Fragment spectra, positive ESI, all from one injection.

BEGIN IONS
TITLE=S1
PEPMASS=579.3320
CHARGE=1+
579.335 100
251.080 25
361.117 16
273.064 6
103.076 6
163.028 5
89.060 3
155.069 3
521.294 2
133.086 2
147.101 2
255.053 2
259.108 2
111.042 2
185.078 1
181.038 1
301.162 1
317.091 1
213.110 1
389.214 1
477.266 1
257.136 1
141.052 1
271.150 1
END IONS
Tentative composition C26H52NaO12+. RT 4.0 min.

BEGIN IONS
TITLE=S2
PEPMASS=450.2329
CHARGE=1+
155.070 100
433.206 82 C20H33O10+
173.081 21
434.210 21
236.080 19
217.107 16 C10H17O5+
111.044 14 C6H7O2+
389.180 10 C18H29O9+
156.073 9
83.050 5 C5H7O+
END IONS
[M+NH4]+ of C20H32O10, probably 1,4,7,14,17,20-hexaoxacyclohexacosane-8,13,21,26-tetrone, O=C1CCCCC(=O)OCCOCCOC(=O)CCCCC(=O)OCCOCCO1. Likely class: Carboxylic acids and derivatives. RT 4.1 min.
Ranked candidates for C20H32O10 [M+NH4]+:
1,4,7,14,17,20-hexaoxacyclohexacosane-8,13,21,26-tetrone, O=C1CCCCC(=O)OCCOCCOC(=O)CCCCC(=O)OCCOCCO1 74%
something else 26%

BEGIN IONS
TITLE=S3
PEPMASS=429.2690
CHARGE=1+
103.076 100 C5H11O2+ from *CCOCCOC
89.060 96 C4H9O2+
133.086 48
147.101 26 C7H15O3+ from *CCOCCOCCOC
87.045 9 C4H7O2+
177.112 8 C8H17O4+
104.079 7
90.063 5
END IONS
[M+H]+ of C19H40O10, probably nonaethylene glycol monomethyl ether, COCCOCCOCCOCCOCCOCCOCCOCCOCCO. Likely class: Organooxygen compounds. RT 3.9 min.
Ranked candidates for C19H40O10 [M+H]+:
nonaethylene glycol monomethyl ether, COCCOCCOCCOCCOCCOCCOCCOCCOCCO 76%
something else 24%

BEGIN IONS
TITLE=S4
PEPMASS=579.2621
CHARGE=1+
173.081 100
155.070 97
217.107 76 C10H17O5+
111.044 29 C6H7O2+
433.206 20 C20H33O10+
389.180 15 C18H29O9+
174.084 10
218.110 9
156.074 9
129.055 7 C6H9O3+
83.050 6 C5H7O+
101.060 5 C5H9O2+
434.210 5
199.096 5 C10H15O4+
345.154 5 C16H25O8+
END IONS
Ion C26H43O14+, likely [M+H]+ of C26H42O14; structure open. RT 4.1 min.
Ranked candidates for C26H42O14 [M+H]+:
O=C(O)CCCCC(=O)OCCOCCOC(=O)CCCCC(=O)OCCOCCOC(=O)CCCCC(=O)O (in silico) 18%
something else 82%

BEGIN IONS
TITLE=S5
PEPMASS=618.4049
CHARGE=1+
103.076 100 C5H11O2+
147.101 26 C7H15O3+
89.060 20 C4H9O2+
133.086 10
618.405 9 precursor
117.091 8 C6H13O2+
87.045 8 C4H7O2+
104.079 6
END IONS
[M+NH4]+ of C28H56O13; best candidate, uncertain: C=CCOCCOCCOCCOCCOCCOCCOCCOCCOCCOCCOCCOCCOC. Likely class: Organooxygen compounds. RT 3.9 min.
Ranked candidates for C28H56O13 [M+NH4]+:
C=CCOCCOCCOCCOCCOCCOCCOCCOCCOCCOCCOCCOCCOC 57%
COCCOCCOCCOCCOCCOCCOCCOCCOCCOCCOCCOC1CCCCO1 5%
C=COCCCOCCOCCOCCOCCOCCOCCOCCOCCOCCOCCOCCOC 3%
something else 35%

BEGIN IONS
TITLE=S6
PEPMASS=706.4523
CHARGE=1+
103.076 100 C5H11O2+
89.060 29 C4H9O2+
147.101 25 C7H15O3+
133.086 14
87.045 11 C4H7O2+
117.091 10 C6H13O2+
706.457 7 precursor
104.079 5
END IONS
Tentative composition C32H68NO15+. RT 4.0 min.
Ranked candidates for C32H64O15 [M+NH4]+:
C=CCOCCOCCOCCOCCOCCOCCOCCOCCOCCOCCOCCOCCOCCOCCOC 30%
COCCOCCOCCOCCOCCOCCOCCOCCOCCOCCOCCOCCOCCOC1CCCCO1 (in silico) 3%
C=C(C)OCCOCCOCCOCCOCCOCCOCCOCCOCCOCCOCCOCCOCCOCCOC (in silico) 3%
something else 64%

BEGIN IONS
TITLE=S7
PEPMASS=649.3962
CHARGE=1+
89.060 100 C4H9O2+
103.076 95 C5H11O2+
133.086 54
147.101 25 C7H15O3+
87.045 18 C4H7O2+
177.112 11 C8H17O4+
117.091 6 C6H13O2+
104.079 5
131.070 4 C6H11O3+
90.063 4
END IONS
[M+H]+ of C29H60O15; best candidate, uncertain: COCCOCCOCCOCCOCCOCCOCCOCCOCCOCCOCCOCCOCCOCCO. RT 4.0 min.
Ranked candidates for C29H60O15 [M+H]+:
COCCOCCOCCOCCOCCOCCOCCOCCOCCOCCOCCOCCOCCOCCO 56%
something else 44%

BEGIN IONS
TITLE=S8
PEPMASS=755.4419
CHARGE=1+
755.439 100 precursor
697.396 2
271.151 2
111.042 2 C4H8NaO2+
185.081 2 C9H13O4+
155.068 1
213.109 1 C9H18NaO4+
257.135 1
301.161 1
477.266 1 C21H42NaO10+
389.214 1
653.372 1
141.052 1 C5H10NaO3+
169.083 1 C7H14NaO3+
565.319 1 C25H50NaO12+
229.104 1 C9H18NaO5+
199.094 1 C8H16NaO4+
581.314 1 C25H50NaO13+
698.400 1
345.188 1
493.261 1 C21H42NaO11+
315.177 1
669.366 1
273.131 1
183.099 1 C8H16NaO3+
243.120 1
405.209 1
317.156 1
END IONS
Tentative composition C34H68NaO16+. RT 4.1 min.

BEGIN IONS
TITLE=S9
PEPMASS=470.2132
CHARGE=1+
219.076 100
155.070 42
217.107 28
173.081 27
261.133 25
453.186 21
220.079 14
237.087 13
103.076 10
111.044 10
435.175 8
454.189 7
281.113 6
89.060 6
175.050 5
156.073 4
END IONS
Formula candidates: C21H32N3O9+, score 0.56; C25H32N3O4S+, score 0.20. Under C21H32N3O9+: peaks explained: 453.186 C21H29N2O9+, 435.175 C21H27N2O8+, 281.113 C13H17N2O5+, 261.133 C12H21O6+, 237.087 C11H13N2O4+, 219.076 C11H11N2O3+, 217.107 C10H17O5+, 175.050 C9H7N2O2+, 111.044 C6H7O2+, 103.076 C5H11O2+, 89.060 C4H9O2+. Neutral losses: NH3 to 453.186. RT 4.0 min.

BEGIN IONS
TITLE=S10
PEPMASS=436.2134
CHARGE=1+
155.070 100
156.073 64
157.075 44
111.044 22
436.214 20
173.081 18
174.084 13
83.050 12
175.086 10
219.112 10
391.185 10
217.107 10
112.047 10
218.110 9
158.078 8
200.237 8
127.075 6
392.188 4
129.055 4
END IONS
Reads as magnesium adduct ion (MgC16H34N3O9+). RT 4.0 min.

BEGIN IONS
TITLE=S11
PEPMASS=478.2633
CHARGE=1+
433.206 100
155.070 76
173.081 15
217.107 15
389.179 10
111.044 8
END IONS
Formula candidates: C26H40NO5S+, score 0.29; C22H40NO10+, score 0.24. Neutral losses: C2H7N to 433.206. RT 4.0 min.

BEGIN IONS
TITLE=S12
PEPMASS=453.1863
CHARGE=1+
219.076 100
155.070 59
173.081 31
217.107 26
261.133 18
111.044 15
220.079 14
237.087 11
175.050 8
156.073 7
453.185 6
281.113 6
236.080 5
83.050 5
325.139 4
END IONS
Formula candidates: C21H29N2O9+, score 0.38; C25H29N2O4S+, score 0.14. RT 4.0 min.

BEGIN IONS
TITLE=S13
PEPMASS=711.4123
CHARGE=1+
711.413 100 precursor
653.372 2
257.136 1
271.151 1
185.078 1 C7H14NaO4+
111.042 1 C4H8NaO2+
213.109 1 C9H18NaO4+
433.241 1 C19H38NaO9+
609.345 1
521.292 1 C23H46NaO11+
169.083 1 C7H14NaO3+
301.161 1
345.188 1
155.068 1
141.054 1
199.094 1 C8H16NaO4+
654.375 1
229.105 1
625.343 1
449.244 1
537.285 1 C23H46NaO12+
389.215 1
214.117 1
287.146 1
273.130 1
493.259 1 C21H42NaO11+
581.325 1
END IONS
Tentative composition C32H64NaO15+. RT 4.0 min.
Ranked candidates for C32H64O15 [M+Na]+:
C=CCOCCOCCOCCOCCOCCOCCOCCOCCOCCOCCOCCOCCOCCOCCOC 23%
something else 77%

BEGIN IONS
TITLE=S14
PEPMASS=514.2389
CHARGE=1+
219.076 100 C11H11N2O3+
217.107 72 C10H17O5+
155.070 54
173.081 37
281.113 35 C13H17N2O5+
107.070 25 C4H11O3+
497.212 22 C23H33N2O10+
111.044 19 C6H7O2+
261.133 18 C12H21O6+
268.083 17 C12H14NO6+
220.079 14
89.060 12 C4H9O2+
218.110 9
325.139 8 C15H21N2O6+
498.215 7
282.116 7
323.169 6 C14H27O8+
391.149 6
156.073 5
435.175 5 C21H27N2O8+
199.096 5 C10H15O4+
263.102 4 C13H15N2O4+
129.055 4 C6H9O3+
END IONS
Tentative composition C23H36N3O10+. RT 3.9 min.

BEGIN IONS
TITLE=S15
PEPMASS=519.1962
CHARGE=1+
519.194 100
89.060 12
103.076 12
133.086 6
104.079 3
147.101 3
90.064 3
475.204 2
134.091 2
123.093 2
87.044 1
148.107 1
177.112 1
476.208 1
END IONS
Neutral losses: CO2 to 475.204. Fragments with one fitting formula: 123.093 C7H11N2+, 89.060 C4H9O2+, 87.044 C4H7O2+. RT 3.9 min.

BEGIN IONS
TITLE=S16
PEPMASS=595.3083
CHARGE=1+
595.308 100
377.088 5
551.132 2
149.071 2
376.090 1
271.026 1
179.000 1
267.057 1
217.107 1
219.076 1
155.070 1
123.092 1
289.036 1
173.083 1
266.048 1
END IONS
Ion formula C26H52KO12+; adduct and structure open. This ion alone may not settle the call. RT 3.9 min.

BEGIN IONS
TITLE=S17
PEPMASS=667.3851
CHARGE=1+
667.387 100 precursor
155.070 57
173.081 27
217.107 26
111.044 13 C6H7O2+
433.205 11 C18H34NaO10+
156.073 6
103.076 6 C5H11O2+
83.050 5 C5H7O+
261.133 4
389.177 4 C16H30NaO9+
129.055 4 C6H9O3+
434.210 3
218.110 3
174.084 3
199.095 3
89.060 3 C4H9O2+
127.075 3 C7H11O2+
END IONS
Tentative composition C30H60NaO14+. This scan alone may not settle the call. RT 4.1 min.
Ranked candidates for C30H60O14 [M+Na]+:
C=CCOCCOCCOCCOCCOCCOCCOCCOCCOCCOCCOCCOCCOCCOC 21%
something else 79%

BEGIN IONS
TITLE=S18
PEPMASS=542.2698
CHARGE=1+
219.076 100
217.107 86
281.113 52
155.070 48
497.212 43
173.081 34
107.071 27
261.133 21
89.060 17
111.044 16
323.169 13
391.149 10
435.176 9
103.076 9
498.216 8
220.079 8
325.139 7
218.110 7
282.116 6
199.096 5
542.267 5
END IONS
Neutral losses: C2H7N to 497.212. Fragments with one fitting formula: 89.060 C4H9O2+. RT 4.0 min.

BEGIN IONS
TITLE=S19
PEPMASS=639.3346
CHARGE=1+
639.334 100 precursor
217.110 1 C10H17O5+
103.077 1 C5H11O2+
155.072 1
END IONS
Ion C28H56KO13+, likely [M+K]+ of C28H56O13; structure open. This ion alone may not settle the call. RT 4.0 min.

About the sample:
Source: Homo sapiens
Acquired on: Q Exactive
Study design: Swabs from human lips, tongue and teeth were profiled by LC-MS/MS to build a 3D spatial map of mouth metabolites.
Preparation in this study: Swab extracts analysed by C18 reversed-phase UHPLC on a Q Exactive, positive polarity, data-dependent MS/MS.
Method: C18 RP-UHPLC, Q Exactive, positive mode
Material: mouth swab
Dataset: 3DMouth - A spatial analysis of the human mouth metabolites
